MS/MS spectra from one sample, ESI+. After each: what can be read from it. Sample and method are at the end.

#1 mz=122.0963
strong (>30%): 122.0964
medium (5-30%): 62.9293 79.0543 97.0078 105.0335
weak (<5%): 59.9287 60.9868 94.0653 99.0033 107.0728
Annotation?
Likely formula C8H11N ([M+H]+, ion C8H12N+). Observed at 351 s.

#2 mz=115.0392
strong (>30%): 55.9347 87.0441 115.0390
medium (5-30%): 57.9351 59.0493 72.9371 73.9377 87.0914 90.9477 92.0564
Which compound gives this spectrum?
Ion formula C5H7O3+; adduct and structure open. This scan alone may not settle the call. Much of the strong signal is not assigned to this ion. Observed at 351 s.

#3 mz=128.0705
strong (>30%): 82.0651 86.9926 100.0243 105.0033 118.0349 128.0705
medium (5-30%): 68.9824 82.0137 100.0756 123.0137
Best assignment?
Best ion formula, uncertain: C6H10NO2+. Much of the strong signal is not assigned to this ion. Observed at 352 s.

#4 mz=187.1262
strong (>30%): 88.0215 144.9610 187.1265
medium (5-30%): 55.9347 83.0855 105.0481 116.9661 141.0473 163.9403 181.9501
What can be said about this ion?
Best ion formula, uncertain: C9H19N2S+. This scan alone may not settle the call. Observed at 352 s.
Peak assignments: 187.1265 C9H19N2S+ precursor; 105.0481 C3H9N2S+ (loss of C6H10); 88.0215 C3H6NS+ (loss of C6H13N); 83.0855 C6H11+

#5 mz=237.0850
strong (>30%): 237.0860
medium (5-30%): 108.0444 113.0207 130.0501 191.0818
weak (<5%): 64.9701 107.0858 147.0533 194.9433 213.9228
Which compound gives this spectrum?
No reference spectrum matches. Formula: undetermined. By mass alone: 130.0501 C5H8NO3+, 108.0444 C6H6NO+. Observed at 352 s.

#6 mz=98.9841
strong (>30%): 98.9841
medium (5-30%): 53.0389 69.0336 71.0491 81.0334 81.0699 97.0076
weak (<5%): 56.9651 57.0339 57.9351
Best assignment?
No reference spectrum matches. Formula: undetermined. Observed at 353 s.

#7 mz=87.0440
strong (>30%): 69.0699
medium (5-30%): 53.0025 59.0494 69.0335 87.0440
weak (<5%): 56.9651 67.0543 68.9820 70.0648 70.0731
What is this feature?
Ion formula C4H7O2+; adduct and structure open. This scan alone may not settle the call. Much of the strong signal is not assigned to this ion. Observed at 354 s.

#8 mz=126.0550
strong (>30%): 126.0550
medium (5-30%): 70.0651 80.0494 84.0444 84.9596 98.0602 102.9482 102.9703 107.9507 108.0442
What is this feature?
Ion formula C6H8NO2+; adduct and structure open. Possibly formed in the source. Observed at 354 s.
Peak assignments: 126.0550 C6H8NO2+ precursor; 108.0442 C6H6NO+ (loss of H2O); 98.0602 C5H8NO+ (loss of CO); 84.0444 C4H6NO+ (loss of C2H2O); 80.0494 C5H6N+ (loss of CH2O2); 70.0651 C4H8N+ (loss of C2O2)

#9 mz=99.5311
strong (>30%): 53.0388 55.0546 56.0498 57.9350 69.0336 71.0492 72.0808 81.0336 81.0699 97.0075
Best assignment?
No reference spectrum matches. Formula: undetermined. Observed at 355 s.

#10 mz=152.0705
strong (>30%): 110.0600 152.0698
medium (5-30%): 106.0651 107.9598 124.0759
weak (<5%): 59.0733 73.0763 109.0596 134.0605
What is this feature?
Likely Acetaminophen, CC(=O)Nc1ccc(O)cc1 (C8H9NO2, [M+H]+). Observed at 356 s.
Peak assignments: 152.0698 C8H10NO2+ precursor; 134.0605 C8H8NO+ (loss of H2O); 124.0759 C7H10NO+ (loss of CO); 110.0600 C6H8NO+ (loss of C2H2O); 106.0651 C7H8N+ (loss of CH2O2)
Ranked candidates for C8H9NO2 [M+H]+: Acetaminophen, CC(=O)Nc1ccc(O)cc1 82%; something else 18%

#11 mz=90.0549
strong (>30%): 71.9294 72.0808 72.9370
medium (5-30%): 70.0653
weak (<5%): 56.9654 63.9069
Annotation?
Best ion formula, uncertain: C3H8NO2+. Much of the strong signal is not assigned to this ion. Observed at 356 s.

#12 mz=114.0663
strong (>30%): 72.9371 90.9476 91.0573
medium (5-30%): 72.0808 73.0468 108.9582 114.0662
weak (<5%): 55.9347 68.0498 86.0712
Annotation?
Best ion formula, uncertain: C4H8N3O+. The call may need more than this one scan. Much of the strong signal is not assigned to this ion. Observed at 356 s.

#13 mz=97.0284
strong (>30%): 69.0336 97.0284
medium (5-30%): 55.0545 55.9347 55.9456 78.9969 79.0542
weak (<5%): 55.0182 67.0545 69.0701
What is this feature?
Best ion formula, uncertain: C5H5O2+. Possibly formed in the source. Observed at 357 s.

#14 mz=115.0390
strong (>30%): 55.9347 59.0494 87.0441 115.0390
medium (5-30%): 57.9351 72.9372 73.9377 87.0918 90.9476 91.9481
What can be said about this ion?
Ion formula C5H7O3+; adduct and structure open. This scan alone may not settle the call. Much of the strong signal is not assigned to this ion. Observed at 357 s.

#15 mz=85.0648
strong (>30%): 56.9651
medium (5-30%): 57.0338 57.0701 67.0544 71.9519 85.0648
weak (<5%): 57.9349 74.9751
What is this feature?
Likely formula C5H8O ([M+H]+, ion C5H9O+). Much of the strong signal is not assigned to this ion. Observed at 357 s.

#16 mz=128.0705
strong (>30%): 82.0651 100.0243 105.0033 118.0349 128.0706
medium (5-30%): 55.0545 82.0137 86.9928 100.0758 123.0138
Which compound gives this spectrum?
Best ion formula, uncertain: C6H10NO2+. Observed at 358 s.

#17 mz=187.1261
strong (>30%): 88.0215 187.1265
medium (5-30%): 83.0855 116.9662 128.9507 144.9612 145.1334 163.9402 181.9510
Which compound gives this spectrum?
[M+H]+ of C9H18N2S; best candidate, uncertain: 3-cyclohexyl-1,1-dimethylthiourea, CN(C)C(=S)NC1CCCCC1. This scan alone may not settle the call. Observed at 359 s.
Peak assignments: 187.1265 C9H19N2S+ precursor; 88.0215 C3H6NS+ (loss of C6H13N); 83.0855 C6H11+
Ranked candidates for C9H18N2S [M+H]+: 3-cyclohexyl-1,1-dimethylthiourea, CN(C)C(=S)NC1CCCCC1 69%; something else 31%

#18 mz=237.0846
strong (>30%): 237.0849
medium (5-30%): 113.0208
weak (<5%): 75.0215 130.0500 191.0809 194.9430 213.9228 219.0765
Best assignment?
Best ion formula, uncertain: C9H14N2NaO4+. Observed at 359 s.
Peak assignments: 237.0849 C9H14N2NaO4+ precursor; 130.0500 C5H8NO3+; 113.0208 C3H6NaO3+

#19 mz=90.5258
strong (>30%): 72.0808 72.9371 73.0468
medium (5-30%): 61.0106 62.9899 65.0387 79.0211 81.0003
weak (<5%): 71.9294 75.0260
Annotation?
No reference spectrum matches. Formula: undetermined. Observed at 360 s.

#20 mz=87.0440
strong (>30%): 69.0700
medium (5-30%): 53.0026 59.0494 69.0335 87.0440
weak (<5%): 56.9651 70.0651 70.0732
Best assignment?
Ion formula C4H7O2+; adduct and structure open. This scan alone may not settle the call. Much of the strong signal is not assigned to this ion. Observed at 360 s.

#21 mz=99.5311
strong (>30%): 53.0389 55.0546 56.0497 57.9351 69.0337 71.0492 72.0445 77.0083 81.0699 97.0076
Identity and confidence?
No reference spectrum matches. Formula: undetermined. Observed at 361 s.

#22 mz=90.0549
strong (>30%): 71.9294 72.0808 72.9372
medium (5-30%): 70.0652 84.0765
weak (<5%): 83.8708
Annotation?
Best ion formula, uncertain: C3H8NO2+. Much of the strong signal is not assigned to this ion. Observed at 362 s.

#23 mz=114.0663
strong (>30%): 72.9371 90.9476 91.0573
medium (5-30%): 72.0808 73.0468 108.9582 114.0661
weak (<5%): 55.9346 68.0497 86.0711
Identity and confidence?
Best ion formula, uncertain: C4H8N3O+. The call may need more than this one scan. Much of the strong signal is not assigned to this ion. Observed at 363 s.

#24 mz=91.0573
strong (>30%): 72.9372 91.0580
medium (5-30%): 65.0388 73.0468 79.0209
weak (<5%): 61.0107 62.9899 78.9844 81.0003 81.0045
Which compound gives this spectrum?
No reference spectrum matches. Formula: undetermined. Losses from the precursor: H2O to 73.0468. Observed at 363 s.

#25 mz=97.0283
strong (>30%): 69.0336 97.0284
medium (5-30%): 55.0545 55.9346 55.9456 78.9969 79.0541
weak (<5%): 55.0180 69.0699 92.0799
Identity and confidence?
Best ion formula, uncertain: C5H5O2+. Possibly formed in the source. Observed at 363 s.

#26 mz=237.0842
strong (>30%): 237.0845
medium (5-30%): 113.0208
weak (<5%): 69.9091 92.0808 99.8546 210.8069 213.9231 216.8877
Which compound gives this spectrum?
Best ion formula, uncertain: C9H14N2NaO4+. Observed at 365 s.
Peak assignments: 237.0845 C9H14N2NaO4+ precursor; 113.0208 C3H6NaO3+
Ranked candidates for C9H14N2O4 [M+Na]+: 1-(5-methylpyrazin-2-yl)butane-1,2,3,4-tetrol, Cc1cnc(C(O)C(O)C(O)CO)cn1 11%; something else 89%

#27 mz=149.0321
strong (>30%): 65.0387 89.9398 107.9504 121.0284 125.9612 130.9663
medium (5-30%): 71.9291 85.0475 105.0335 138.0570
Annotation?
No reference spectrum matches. Formula: undetermined. Observed at 366 s.

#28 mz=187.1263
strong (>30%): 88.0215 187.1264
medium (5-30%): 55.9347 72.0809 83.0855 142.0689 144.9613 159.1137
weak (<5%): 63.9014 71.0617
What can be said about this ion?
Likely 3-cyclohexyl-1,1-dimethylthiourea, CN(C)C(=S)NC1CCCCC1 (C9H18N2S, [M+H]+). Observed at 366 s.
Peak assignments: 187.1264 C9H19N2S+ precursor; 142.0689 C7H12NS+ (loss of C2H7N); 88.0215 C3H6NS+ (loss of C6H13N); 83.0855 C6H11+ from *C1CCCCC1; 72.0809 C4H10N+
Ranked candidates for C9H18N2S [M+H]+: 3-cyclohexyl-1,1-dimethylthiourea, CN(C)C(=S)NC1CCCCC1 74%; something else 26%

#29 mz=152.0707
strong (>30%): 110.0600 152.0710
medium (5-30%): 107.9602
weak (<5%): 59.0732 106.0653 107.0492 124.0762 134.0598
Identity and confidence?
Likely Acetaminophen, CC(=O)Nc1ccc(O)cc1 (C8H9NO2, [M+H]+). Observed at 366 s.
Peak assignments: 152.0710 C8H10NO2+ precursor; 134.0598 C8H8NO+ (loss of H2O); 124.0762 C7H10NO+ (loss of CO); 110.0600 C6H8NO+ (loss of C2H2O); 107.0492 C7H7O+ (loss of CH3NO); 106.0653 C7H8N+ (loss of CH2O2)
Ranked candidates for C8H9NO2 [M+H]+: Acetaminophen, CC(=O)Nc1ccc(O)cc1 82%; something else 18%

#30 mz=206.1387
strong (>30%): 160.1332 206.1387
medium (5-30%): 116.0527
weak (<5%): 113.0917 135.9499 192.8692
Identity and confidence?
Likely formula C9H19NO4 ([M+H]+, ion C9H20NO4+). Class: Carboxylic acids and derivatives. Observed at 366 s.
Peak assignments: 206.1387 C9H20NO4+ precursor; 160.1332 C8H18NO2+ (loss of CH2O2)

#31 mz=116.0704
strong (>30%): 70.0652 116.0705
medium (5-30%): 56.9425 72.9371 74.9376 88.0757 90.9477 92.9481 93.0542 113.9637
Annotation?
Likely Proline, O=C(O)C1CCCN1 (C5H9NO2, [M+H]+). Class: Carboxylic acids and derivatives. Observed at 367 s.
Peak assignments: 116.0705 C5H10NO2+ precursor; 88.0757 C4H10NO+ (loss of CO); 70.0652 C4H8N+ pyrrolinium (proline/pyrrolidine immonium)
Ranked candidates for C5H9NO2 [M+H]+: Proline, O=C(O)C1CCCN1 82%; something else 18%

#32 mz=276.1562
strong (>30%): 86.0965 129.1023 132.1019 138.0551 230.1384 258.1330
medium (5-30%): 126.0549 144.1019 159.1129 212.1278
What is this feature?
Best ion formula, uncertain: C11H22N3O5+. Observed at 368 s.
Peak assignments: 159.1129 C7H15N2O2+; 144.1019 C7H14NO2+; 138.0551 C7H8NO2+; 132.1019 C6H14NO2+; 129.1023 C6H13N2O+; 126.0549 C6H8NO2+; 86.0965 C5H12N+

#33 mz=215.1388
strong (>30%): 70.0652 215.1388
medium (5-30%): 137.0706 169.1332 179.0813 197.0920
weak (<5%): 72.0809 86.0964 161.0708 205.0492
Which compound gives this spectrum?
Tentatively H-Pro-Val-OH, CC(C)C(NC(=O)C1CCCN1)C(=O)O or a related isomer (C10H18N2O3, [M+H]+). Class: Carboxylic acids and derivatives. Observed at 369 s.
Peak assignments: 215.1388 C10H19N2O3+ precursor; 169.1332 C9H17N2O+ (loss of CH2O2); 137.0706 C7H9N2O+ (loss of C3H10O2); 86.0964 C5H12N+; 70.0652 C4H8N+
Ranked candidates for C10H18N2O3 [M+H]+: H-Pro-Val-OH, CC(C)C(NC(=O)C1CCCN1)C(=O)O 35%; something else 65%

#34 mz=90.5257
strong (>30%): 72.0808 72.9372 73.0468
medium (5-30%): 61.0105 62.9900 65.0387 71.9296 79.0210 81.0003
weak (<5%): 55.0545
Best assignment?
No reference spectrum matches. Formula: undetermined. Observed at 369 s.

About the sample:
Organism: Homo sapiens
Sample: material: stool; method: LC-MS/MS positive, data-dependent MS2 setting IE1; treatment: vegan diet; extract: wet
Dataset: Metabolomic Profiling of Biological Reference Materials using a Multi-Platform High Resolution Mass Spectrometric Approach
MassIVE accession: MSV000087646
